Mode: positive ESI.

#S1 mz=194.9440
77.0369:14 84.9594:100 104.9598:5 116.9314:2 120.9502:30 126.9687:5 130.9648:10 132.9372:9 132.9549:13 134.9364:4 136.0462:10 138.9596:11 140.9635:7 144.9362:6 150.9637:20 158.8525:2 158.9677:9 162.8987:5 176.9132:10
Reads as inorganic or metal-containing ion. This scan alone may not settle the call. It comes off at 24.5 min.

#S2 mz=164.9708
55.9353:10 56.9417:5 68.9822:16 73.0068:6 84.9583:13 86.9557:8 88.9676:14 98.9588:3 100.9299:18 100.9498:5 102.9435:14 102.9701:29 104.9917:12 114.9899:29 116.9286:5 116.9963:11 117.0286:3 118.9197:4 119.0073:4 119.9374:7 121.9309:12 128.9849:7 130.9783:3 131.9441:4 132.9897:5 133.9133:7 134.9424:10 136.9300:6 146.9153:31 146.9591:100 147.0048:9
Reads as inorganic or metal-containing ion. It comes off at 24.5 min.

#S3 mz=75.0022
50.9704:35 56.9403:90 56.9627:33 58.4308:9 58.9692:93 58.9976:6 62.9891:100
Ion formula probably CH3N2S+. Another ion of the same compound would help confirm this. Much of the strong signal is not assigned to this ion. It comes off at 24.5 min.

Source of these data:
Acquired on: 6545 Q-TOF LC/MS
Sample: run type: blank
Title: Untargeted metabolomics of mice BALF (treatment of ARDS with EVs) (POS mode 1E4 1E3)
